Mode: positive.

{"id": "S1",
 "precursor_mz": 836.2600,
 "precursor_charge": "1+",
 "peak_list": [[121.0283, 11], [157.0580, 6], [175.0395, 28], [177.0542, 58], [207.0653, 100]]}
Fragments: 207.0653 C11H11O4+, 177.0542 C10H9O3+, 175.0395 C10H7O3+, 121.0283 C7H5O2+. Tentatively COc1cc(C=CC(=O)OCC2OC(OCC3OC(OC4=Cc5c(O)cc(O)cc5OC4c4ccc(O)c(O)c4)C(O)C(O)C3O)C(O)C(O)C2O)cc(OC)c1O or a related isomer (C38H42O20, [M+NH4]+). tR 2.9 min.
Structure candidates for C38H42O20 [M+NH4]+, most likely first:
  COc1cc(C=CC(=O)OCC2OC(OCC3OC(OC4=Cc5c(O)cc(O)cc5OC4c4ccc(O)c(O)c4)C(O)C(O)C3O)C(O)C(O)C2O)cc(OC)c1O 0.37
  COc1cc(C=CC(=O)OC2C(COC3OC(CO)C(O)C(O)C3O)OC(OC3=Cc4c(O)cc(O)cc4OC3c3ccc(O)c(O)c3)C(O)C2O)cc(OC)c1O 0.12
  COc1cc(C=CC(=O)OC2C(CO)OC(OCC3OC(OC4=Cc5c(O)cc(O)cc5OC4c4ccc(O)c(O)c4)C(O)C(O)C3O)C(O)C2O)cc(OC)c1O 0.11
  none of these 0.40

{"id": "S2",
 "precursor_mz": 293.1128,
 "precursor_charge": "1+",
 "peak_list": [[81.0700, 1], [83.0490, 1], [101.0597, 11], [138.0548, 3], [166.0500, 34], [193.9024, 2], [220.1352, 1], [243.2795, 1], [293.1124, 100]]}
Formula candidates: C14H17N2O5+ (score 0.76, explains 79%). If right, neutral C14H16N2O5, [M+H]+. Assuming C14H17N2O5+: peaks explained: 166.0500 C8H8NO3+, 138.0548 C7H8NO2+, 101.0597 C5H9O2+. tR 2.7 min.

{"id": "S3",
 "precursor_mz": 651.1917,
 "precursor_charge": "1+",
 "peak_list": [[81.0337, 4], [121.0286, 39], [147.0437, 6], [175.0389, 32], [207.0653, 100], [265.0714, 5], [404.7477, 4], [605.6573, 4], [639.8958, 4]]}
Fragment formulas: 207.0653 C11H11O4+, 121.0286 C7H5O2+. Tentatively Tenuifoliside B, COc1cc(C=CC(=O)OC2C(O)C(CO)OC2(CO)OC2OC(COC(=O)c3ccc(O)cc3)C(O)C(O)C2O)cc(OC)c1O or a related isomer (C30H36O17, [M+H-H2O]+). Class: Cinnamic acids and derivatives. tR 2.6 min.
Structure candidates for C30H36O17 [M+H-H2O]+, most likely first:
  Tenuifoliside B, COc1cc(C=CC(=O)OC2C(O)C(CO)OC2(CO)OC2OC(COC(=O)c3ccc(O)cc3)C(O)C(O)C2O)cc(OC)c1O 0.53
  COc1cc(C=CC(=O)OCC2OC(OC3(CO)OC(CO)C(O)C3OC(=O)c3ccc(O)cc3)C(O)C(O)C2O)cc(OC)c1O (in silico) 0.07
  none of these 0.40

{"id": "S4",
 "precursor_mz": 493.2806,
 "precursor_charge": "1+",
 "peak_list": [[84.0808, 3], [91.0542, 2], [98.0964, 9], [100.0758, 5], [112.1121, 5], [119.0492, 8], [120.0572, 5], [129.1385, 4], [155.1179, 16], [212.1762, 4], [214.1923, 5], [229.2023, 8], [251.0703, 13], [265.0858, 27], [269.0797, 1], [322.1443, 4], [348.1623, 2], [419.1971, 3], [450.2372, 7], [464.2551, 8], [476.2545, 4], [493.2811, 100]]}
Fragment formulas: 464.2551 C27H34N3O4+, 265.0858 C17H13O3+, 251.0703 C16H11O3+, 229.2023 C11H25N4O+, 155.1179 C8H15N2O+, 98.0964 C6H12N+. Tentatively O=C1C2c3cc(ccc3OC2c2ccc(O)cc2)C2CC(O)=NCCCN1CCCCNCCCN2 or a related isomer (C28H36N4O4, [M+H]+). Class: 2-arylbenzofuran flavonoids. tR 2.9 min.
Structure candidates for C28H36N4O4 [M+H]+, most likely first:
  O=C1C2c3cc(ccc3OC2c2ccc(O)cc2)C2CC(O)=NCCCN1CCCCNCCCN2 0.35
  O=C1CC2NCCCNCCCCN(CCCN1)C(=O)C=Cc1ccc(O)c(c1)Oc1ccc2cc1 0.12
  O=C1CC2NCCCNCCCCN(CCCN1)C(=O)C1c3c(cccc32)OC1c1ccc(O)cc1 0.11
  O=C1CC2NCCCCNCCCN(CCCN1)C(=O)C1c3cc2ccc3OC1c1ccc(O)cc1 0.06
  none of these 0.36

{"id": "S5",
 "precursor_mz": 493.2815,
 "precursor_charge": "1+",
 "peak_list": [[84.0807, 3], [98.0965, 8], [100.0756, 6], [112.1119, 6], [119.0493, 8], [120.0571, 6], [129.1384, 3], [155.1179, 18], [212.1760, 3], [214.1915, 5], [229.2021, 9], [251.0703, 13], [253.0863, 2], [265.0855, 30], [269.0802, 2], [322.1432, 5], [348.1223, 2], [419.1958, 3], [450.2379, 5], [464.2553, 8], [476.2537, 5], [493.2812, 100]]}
Main product ions: 265.0855 C17H13O3+, 251.0703 C16H11O3+, 155.1179 C8H15N2O+. Tentatively O=C1C2c3cc(ccc3OC2c2ccc(O)cc2)C2CC(O)=NCCCN1CCCCNCCCN2 or a related isomer (C28H36N4O4, [M+H]+). Class: 2-arylbenzofuran flavonoids. tR 2.8 min.
Structure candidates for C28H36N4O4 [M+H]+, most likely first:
  O=C1C2c3cc(ccc3OC2c2ccc(O)cc2)C2CC(O)=NCCCN1CCCCNCCCN2 0.35
  O=C1CC2NCCCNCCCCN(CCCN1)C(=O)C=Cc1ccc(O)c(c1)Oc1ccc2cc1 0.12
  O=C1CC2NCCCNCCCCN(CCCN1)C(=O)C1c3c(cccc32)OC1c1ccc(O)cc1 0.11
  O=C1CC2NCCCCNCCCN(CCCN1)C(=O)C1c3cc2ccc3OC1c1ccc(O)cc1 0.06
  none of these 0.36

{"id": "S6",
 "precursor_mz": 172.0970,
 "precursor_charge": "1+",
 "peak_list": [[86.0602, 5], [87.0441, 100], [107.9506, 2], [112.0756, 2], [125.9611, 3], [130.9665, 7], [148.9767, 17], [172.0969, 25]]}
Best ion formula, uncertain: C8H14NO3+. This scan alone may not settle the call. tR 2.9 min.

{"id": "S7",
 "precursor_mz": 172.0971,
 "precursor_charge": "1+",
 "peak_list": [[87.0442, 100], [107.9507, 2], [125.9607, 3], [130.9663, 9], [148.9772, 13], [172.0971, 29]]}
Best ion formula, uncertain: C8H14NO3+. May be an in-source fragment. tR 2.7 min.

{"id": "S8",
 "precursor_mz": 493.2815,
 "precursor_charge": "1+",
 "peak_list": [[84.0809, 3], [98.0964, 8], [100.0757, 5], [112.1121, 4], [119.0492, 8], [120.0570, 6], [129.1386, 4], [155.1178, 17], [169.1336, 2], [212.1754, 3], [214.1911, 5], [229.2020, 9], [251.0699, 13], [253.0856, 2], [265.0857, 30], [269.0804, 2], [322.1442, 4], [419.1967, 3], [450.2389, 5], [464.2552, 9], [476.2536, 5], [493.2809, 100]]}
Fragments: 265.0857 C17H13O3+, 251.0699 C16H11O3+, 229.2020 C11H25N4O+, 155.1178 C8H15N2O+. Tentatively O=C1C2c3cc(ccc3OC2c2ccc(O)cc2)C2CC(O)=NCCCN1CCCCNCCCN2 or a related isomer (C28H36N4O4, [M+H]+). Class: 2-arylbenzofuran flavonoids. tR 2.7 min.
Structure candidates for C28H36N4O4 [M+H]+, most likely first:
  O=C1C2c3cc(ccc3OC2c2ccc(O)cc2)C2CC(O)=NCCCN1CCCCNCCCN2 0.35
  O=C1CC2NCCCNCCCCN(CCCN1)C(=O)C=Cc1ccc(O)c(c1)Oc1ccc2cc1 0.12
  O=C1CC2NCCCNCCCCN(CCCN1)C(=O)C1c3c(cccc32)OC1c1ccc(O)cc1 0.11
  O=C1CC2NCCCCNCCCN(CCCN1)C(=O)C1c3cc2ccc3OC1c1ccc(O)cc1 0.06
  none of these 0.36

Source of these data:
Organism: Zea mays, Bacillus subtilis
Mass spectrometer: Q-Exactive
Preparation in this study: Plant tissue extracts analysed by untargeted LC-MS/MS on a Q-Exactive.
This injection: material: sprout; time: time point T2
Dataset: Corn Time Laps II
MassIVE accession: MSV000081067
